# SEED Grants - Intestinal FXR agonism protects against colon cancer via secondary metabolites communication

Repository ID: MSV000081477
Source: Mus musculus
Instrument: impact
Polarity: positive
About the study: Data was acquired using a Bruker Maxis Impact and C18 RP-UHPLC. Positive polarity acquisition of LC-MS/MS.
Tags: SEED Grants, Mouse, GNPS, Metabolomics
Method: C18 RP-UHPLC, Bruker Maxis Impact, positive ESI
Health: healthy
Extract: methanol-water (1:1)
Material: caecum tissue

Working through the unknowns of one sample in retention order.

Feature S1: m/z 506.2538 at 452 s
strong (>30%): 105.0698 [C8H9+] 249.1123 [C14H17O4+]
medium (5-30%): 106.0720 119.0481 [C8H7O+] 129.0535 [C6H9O3+]
weak (<5%): 103.0530 [C8H7+]
-> [M+NH4]+ of C30H32O6; a weak lead is Cc1ccc(C2OCC(C3OC(c4ccc(C)cc4)OC4COC(c5ccc(C)cc5)OC43)O2)cc1 or something close to it. (p = 0.51).
Chance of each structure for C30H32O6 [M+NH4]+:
  Cc1ccc(C2OCC(C3OC(c4ccc(C)cc4)OC4COC(c5ccc(C)cc5)OC43)O2)cc1: 19%
  none of these: 81%

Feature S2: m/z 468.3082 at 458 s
strong (>30%): 151.0753 [C9H11O2+] 321.2758 [C19H38NaO2+ loss of C8H5NO2]
medium (5-30%): 152.0811 322.2791
weak (<5%): 468.3090
-> Tentatively the lipid FA 18:1 amide of tyrosine (C27H43NO4, [M+Na]+). Another ion of the same compound would help confirm this. (p = 0.69)

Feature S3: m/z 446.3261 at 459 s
strong (>30%): 136.0757 [C8H10NO+] 151.0751 [C9H11O2+] 165.0547 [C9H9O3+] 191.1064 [C12H15O2+]
medium (5-30%): 95.0862 [C7H11+] 119.0473 123.0434 [C7H7O2+] 137.0806 150.0675 [C9H10O2+•] 152.0788 164.0837 177.0898 [C11H13O2+] 182.0803 [C9H12NO3+] 189.0911 [C12H13O2+] 205.1238 412.3331 430.3423 431.3494
weak (<5%): 147.0454 149.0962 [C10H13O+]
-> Best ion formula, uncertain: C27H44NO4+. (p = 0.61)

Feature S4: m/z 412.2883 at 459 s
strong (>30%): 104.0528 [C4H10NS+] 133.0314 [C5H9O2S+] 150.0577 [C5H12NO2S+] 364.2856
medium (5-30%): 95.0860 [C7H11+] 102.0564 151.0739 318.2796 365.2899
weak (<5%): 109.0658 109.0997 134.0318 152.0538 245.2238
-> Tentatively the lipid FA 18:2 amide of methionine (C23H41NO3S, [M+H]+). (p = 0.59)

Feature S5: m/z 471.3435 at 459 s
strong (>30%): 471.3431 [precursor]
medium (5-30%): 151.0768 183.1019 [C10H15O3+] 321.2753 [C19H38NaO2+ loss of C9H10O2]
weak (<5%): 139.1818 152.0848 161.1006 163.1484 [C12H19+] 170.0451 173.0619 196.0237 204.0320 211.9707 214.0990 228.0334 229.9896 322.2809 426.2054
-> Best ion formula, uncertain: C28H48NaO4+. (p = 0.66)

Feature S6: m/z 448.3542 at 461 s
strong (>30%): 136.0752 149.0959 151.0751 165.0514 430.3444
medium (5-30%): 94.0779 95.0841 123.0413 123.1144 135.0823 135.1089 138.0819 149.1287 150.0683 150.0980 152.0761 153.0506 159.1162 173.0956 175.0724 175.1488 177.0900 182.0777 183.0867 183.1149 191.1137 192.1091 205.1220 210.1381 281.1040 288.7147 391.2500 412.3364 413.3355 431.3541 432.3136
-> Ranked ion formulas (unconfirmed): C24H51NO4P+, score 0.72; C26H46N3O3+, score 0.13. If right, neutral C24H50NO4P, [M+H]+. If C24H51NO4P+: fragment formulas: 430.3444 C24H49NO3P+, 183.1149 C7H20O3P+, 173.0956 C12H13O+, 159.1162 C12H15+, 149.0959 C10H13O+, 136.0752 C8H10NO+. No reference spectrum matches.

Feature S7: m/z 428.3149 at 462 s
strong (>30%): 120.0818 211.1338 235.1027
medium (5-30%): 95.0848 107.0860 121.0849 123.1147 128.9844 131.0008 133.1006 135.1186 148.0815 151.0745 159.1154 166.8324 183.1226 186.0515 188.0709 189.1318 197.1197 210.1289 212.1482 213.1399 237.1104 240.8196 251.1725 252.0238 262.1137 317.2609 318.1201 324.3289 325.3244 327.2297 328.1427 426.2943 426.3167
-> Best ion formula, uncertain: C27H42NO3+.

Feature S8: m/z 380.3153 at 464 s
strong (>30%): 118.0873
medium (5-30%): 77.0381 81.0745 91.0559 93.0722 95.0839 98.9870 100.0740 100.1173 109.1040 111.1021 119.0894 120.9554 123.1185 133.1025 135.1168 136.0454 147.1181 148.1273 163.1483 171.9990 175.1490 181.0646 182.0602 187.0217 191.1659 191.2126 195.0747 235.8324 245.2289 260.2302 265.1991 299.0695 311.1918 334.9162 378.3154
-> The ion is C23H42NO3+.

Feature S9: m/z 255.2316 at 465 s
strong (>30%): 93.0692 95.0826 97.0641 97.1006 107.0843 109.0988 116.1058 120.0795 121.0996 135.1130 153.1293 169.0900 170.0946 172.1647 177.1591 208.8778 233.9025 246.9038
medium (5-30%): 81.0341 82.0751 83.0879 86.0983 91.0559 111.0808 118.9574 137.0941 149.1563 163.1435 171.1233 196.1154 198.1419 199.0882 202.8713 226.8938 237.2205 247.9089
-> Mass differences fit H2O to 237.2205. Fragments with one fitting formula: 97.1006 C7H13+. No confident formula. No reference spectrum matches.

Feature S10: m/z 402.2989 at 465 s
strong (>30%): 120.0800 [C8H10N+]
medium (5-30%): 107.0483 [C7H7O+] 131.0495 [C9H7O+] 133.9754 135.1183 166.0866 [C9H12NO2+]
weak (<5%): 121.0839 135.9705 311.1914 402.2956 [precursor]
-> Likely the lipid FA 16:1 amide of phenylalanine (C25H39NO3, [M+H]+). (p = 0.76)

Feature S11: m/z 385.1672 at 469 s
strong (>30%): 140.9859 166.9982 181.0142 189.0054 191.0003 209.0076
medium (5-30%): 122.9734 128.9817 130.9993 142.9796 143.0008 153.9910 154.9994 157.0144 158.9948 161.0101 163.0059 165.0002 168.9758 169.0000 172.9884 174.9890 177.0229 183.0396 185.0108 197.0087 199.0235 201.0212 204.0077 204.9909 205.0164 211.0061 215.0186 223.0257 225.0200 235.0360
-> Reads as metal adduct ion. (p = 0.65)

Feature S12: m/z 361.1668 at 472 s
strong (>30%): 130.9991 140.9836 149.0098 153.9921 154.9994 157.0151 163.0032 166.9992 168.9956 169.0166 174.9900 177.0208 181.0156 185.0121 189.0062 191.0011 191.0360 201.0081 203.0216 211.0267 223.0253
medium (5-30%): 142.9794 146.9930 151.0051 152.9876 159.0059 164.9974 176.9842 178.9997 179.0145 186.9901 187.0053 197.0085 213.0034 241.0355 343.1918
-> Reads as metal adduct ion. (p = 0.82)

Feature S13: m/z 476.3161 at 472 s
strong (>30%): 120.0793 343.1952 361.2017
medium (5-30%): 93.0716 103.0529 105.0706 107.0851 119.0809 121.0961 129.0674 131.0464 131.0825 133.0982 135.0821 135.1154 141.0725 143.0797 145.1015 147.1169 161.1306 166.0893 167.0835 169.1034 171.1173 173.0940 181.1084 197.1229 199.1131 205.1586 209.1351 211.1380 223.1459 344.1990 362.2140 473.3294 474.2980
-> The ion is C31H42NO3+.

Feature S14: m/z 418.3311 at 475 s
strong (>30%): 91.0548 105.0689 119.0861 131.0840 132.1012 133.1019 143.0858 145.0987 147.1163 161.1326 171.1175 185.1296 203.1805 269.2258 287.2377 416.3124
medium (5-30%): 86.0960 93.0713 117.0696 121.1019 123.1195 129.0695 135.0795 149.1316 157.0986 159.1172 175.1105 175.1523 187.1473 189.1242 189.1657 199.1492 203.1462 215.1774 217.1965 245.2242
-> Best ion formula, uncertain: C26H44NO3+. This scan alone may not settle the call.

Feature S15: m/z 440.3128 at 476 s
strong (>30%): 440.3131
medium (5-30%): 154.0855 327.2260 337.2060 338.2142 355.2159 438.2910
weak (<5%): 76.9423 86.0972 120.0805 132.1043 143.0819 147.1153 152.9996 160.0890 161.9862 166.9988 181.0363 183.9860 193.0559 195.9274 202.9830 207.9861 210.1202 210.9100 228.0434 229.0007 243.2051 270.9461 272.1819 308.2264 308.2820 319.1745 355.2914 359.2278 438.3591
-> Best ion formula, uncertain: C26H43NNaO3+. Another ion of the same compound would help confirm this.

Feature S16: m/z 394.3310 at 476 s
strong (>30%): 86.0966 [C5H12N+] 132.1014 [C6H14NO2+]
medium (5-30%): 79.0561 81.0701 [C6H9+] 95.0838 95.1252 105.0693 [C8H9+] 107.0839 109.1010 [C8H13+] 119.0889 121.1040 122.1379 148.1167 151.1097 161.1530 [C9H21O2+] 164.1190 171.0390 175.1474 [C13H19+] 182.0986 189.1641 [C14H21+] 197.1176 [C11H17O3+ loss of C13H27N] 203.0239 236.1076 263.2392 334.1671
weak (<5%): 82.0758 101.0697 110.0807 117.0654 189.0046 211.0257 240.2229 268.2784 276.0640 349.3209 358.1583
-> Likely the lipid FA 18:2 amide of leucine (C24H43NO3, [M+H]+). (p = 0.76)
